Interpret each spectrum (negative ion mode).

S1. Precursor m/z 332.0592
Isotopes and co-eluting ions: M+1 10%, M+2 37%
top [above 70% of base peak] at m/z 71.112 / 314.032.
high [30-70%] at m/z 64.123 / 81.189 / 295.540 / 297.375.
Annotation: Tentative composition C11H15ClN5O3S-. This ion alone may not settle the call. Some main peaks are unassigned, so the spectrum may be mixed. Eluted at 335 s. Collision energy 30.

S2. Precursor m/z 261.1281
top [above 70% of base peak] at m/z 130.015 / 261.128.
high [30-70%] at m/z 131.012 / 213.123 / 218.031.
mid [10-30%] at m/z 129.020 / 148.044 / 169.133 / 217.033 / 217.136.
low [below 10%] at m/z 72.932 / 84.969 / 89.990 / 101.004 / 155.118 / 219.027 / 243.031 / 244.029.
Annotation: Mass differences fit CO2 to 217.136, CH4S to 213.123. Eluted at 335 s. Collision energy 30.

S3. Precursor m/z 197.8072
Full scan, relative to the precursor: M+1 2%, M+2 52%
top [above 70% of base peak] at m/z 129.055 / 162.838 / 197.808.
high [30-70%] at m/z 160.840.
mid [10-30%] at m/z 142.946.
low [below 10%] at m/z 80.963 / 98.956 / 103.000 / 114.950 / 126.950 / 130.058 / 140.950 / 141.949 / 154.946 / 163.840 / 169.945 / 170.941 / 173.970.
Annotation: Likely inorganic or metal-containing ion. Eluted at 348 s. Collision energy 30.

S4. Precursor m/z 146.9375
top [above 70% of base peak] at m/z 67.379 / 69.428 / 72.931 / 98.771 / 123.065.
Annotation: Likely inorganic or metal-containing ion. A better scan would help confirm this. Eluted at 362 s. Collision energy 30.

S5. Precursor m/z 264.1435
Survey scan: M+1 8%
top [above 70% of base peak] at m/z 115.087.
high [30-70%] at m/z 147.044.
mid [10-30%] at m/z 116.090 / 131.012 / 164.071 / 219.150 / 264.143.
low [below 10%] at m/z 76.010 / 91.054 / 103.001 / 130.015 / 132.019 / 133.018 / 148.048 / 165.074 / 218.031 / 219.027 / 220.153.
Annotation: [M-H]- of C14H20N2O3; a weak lead is Valylphenylalanine, CC(C)C(N)C(=O)NC(Cc1ccccc1)C(=O)O or something close to it. What was isolated is the M+1 isotope of that ion. Eluted at 385 s. Collision energy 30.

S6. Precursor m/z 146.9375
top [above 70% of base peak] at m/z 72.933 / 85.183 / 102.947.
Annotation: Likely inorganic or metal-containing ion. A better scan would help confirm this. Eluted at 330 s. Collision energy 30.

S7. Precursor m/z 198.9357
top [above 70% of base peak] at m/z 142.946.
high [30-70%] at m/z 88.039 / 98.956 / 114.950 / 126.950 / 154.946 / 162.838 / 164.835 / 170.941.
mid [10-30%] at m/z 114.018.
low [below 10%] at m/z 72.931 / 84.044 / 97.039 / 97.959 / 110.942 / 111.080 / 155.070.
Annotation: Likely inorganic or metal-containing ion. Eluted at 356 s. Collision energy 30.

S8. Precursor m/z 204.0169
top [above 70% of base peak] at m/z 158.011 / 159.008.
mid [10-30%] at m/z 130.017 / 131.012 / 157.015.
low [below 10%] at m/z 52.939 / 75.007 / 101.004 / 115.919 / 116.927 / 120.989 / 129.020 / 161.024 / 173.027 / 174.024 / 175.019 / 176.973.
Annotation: Mass differences fit CH2O2 to 158.011, C2H2O3 to 130.017. Eluted at 336 s. Collision energy 30.

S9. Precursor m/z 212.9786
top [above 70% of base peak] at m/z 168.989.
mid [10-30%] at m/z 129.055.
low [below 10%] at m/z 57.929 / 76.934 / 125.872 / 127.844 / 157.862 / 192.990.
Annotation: Likely PFBA, O=C(O)C(F)(F)C(F)(F)C(F)(F)F (C4HF7O2, [M-H]-). A better scan would help confirm this. Eluted at 347 s. Collision energy 30.
Ranked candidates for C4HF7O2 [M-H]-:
  PFBA, O=C(O)C(F)(F)C(F)(F)C(F)(F)F 0.88
  something else 0.12

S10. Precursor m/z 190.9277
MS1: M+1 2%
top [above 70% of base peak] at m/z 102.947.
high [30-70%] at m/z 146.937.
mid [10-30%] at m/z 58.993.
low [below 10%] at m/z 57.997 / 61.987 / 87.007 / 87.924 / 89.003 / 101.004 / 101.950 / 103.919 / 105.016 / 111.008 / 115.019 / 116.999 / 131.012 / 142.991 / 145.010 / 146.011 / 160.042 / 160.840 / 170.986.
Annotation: Likely inorganic or metal-containing ion. Eluted at 368 s. Collision energy 30.

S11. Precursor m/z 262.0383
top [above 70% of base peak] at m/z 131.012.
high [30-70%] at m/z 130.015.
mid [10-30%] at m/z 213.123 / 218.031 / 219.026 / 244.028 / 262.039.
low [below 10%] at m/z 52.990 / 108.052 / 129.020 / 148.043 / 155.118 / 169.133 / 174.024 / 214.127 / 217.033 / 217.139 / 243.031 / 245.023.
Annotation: Likely metal adduct ion. Eluted at 334 s. Collision energy 30.

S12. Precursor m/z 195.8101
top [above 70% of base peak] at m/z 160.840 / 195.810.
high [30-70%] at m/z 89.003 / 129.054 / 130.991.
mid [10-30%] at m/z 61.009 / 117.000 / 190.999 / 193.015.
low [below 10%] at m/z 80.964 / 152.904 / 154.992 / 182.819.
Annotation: Likely inorganic or metal-containing ion. A better scan would help confirm this. The spectrum may be mixed. Eluted at 371 s. Collision energy 30.

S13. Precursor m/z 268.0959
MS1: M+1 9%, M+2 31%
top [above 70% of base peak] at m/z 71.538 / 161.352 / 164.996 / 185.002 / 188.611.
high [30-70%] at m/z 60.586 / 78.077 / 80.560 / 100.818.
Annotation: The ion is C10H19ClNO5-. This ion alone may not settle the call. Some main peaks are unassigned, so the spectrum may be mixed. Eluted at 383 s. Collision energy 30.

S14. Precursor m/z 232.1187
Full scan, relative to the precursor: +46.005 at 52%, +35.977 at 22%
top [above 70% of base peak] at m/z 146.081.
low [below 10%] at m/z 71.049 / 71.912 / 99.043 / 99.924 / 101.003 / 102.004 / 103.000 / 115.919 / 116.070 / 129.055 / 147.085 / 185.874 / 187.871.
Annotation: Ion C10H18NO5-, likely [M-H]- of C10H19NO5; structure open. This ion alone may not settle the call. Eluted at 382 s. Collision energy 30.

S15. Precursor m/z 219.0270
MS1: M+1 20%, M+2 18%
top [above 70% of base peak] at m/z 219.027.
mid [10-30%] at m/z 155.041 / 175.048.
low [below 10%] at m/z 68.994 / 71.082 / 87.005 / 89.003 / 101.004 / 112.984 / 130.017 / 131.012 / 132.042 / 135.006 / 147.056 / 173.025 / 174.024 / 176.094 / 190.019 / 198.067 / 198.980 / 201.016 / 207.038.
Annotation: Mass differences fit H2O to 201.016. Eluted at 379 s. Collision energy 30.

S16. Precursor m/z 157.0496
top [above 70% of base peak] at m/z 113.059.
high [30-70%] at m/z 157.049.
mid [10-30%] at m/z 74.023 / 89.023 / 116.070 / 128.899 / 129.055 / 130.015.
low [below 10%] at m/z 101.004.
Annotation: Mass differences fit CO to 129.055, CO2 to 113.059. Eluted at 332 s. Collision energy 30.

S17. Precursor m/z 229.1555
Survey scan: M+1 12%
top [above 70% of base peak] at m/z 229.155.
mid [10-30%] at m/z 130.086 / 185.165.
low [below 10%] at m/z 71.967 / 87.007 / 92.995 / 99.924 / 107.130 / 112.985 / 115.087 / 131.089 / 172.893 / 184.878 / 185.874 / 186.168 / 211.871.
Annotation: Mass differences fit CO2 to 185.165. Eluted at 333 s. Collision energy 30.

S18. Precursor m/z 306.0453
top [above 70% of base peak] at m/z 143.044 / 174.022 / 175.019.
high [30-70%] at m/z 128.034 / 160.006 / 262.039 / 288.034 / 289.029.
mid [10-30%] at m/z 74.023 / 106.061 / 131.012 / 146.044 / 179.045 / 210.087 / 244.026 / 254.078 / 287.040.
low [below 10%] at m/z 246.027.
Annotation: Unassigned. Eluted at 358 s. Collision energy 30.

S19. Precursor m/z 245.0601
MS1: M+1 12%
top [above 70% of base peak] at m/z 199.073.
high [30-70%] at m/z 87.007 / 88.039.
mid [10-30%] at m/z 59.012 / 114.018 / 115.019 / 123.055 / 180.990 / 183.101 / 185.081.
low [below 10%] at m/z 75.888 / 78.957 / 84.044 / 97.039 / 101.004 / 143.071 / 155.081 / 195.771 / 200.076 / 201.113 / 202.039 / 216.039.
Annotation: Unknown. Eluted at 356 s. Collision energy 30.

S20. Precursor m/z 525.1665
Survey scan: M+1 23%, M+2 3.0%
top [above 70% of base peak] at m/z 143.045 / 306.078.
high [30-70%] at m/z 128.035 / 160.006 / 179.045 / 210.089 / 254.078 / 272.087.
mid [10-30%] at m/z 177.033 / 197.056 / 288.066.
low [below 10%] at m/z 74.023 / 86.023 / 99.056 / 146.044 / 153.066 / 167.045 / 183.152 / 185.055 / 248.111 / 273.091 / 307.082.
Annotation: Formula candidates: C22H29N4O9S- (100% of fragment height). Eluted at 358 s. Collision energy 30.

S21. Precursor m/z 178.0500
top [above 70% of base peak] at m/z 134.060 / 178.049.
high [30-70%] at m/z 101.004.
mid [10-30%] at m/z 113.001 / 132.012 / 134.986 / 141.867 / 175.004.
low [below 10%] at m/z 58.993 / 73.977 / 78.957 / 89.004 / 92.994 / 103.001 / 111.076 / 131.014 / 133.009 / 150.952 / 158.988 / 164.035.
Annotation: Mass differences fit CO2 to 134.060. Ion C9H8NO3-, likely [M-H]- of C9H9NO3; structure open. Eluted at 359 s. Collision energy 30.

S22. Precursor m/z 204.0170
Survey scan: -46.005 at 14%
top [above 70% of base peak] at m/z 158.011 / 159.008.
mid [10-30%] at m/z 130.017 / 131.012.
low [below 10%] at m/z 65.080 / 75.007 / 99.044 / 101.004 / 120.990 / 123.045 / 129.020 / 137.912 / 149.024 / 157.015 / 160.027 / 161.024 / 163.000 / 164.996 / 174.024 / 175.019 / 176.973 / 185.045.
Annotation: Mass differences fit CH2O2 to 158.011, C2H2O3 to 130.017. Eluted at 364 s. Collision energy 30.

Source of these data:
Sample origin: Homo sapiens
MS platform: Agilent 6545 QTOF
Study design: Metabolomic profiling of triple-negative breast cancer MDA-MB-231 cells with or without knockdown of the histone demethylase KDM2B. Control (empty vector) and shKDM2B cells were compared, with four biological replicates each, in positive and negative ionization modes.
Material: breast cancer cells
Genotype: control (empty vector)
Strain: MDA-MB-231
Extract: 80% methanol
Sample: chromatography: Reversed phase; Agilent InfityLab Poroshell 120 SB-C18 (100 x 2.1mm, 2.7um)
Title: Transcriptional regulation of amino acid metabolism by KDM2B
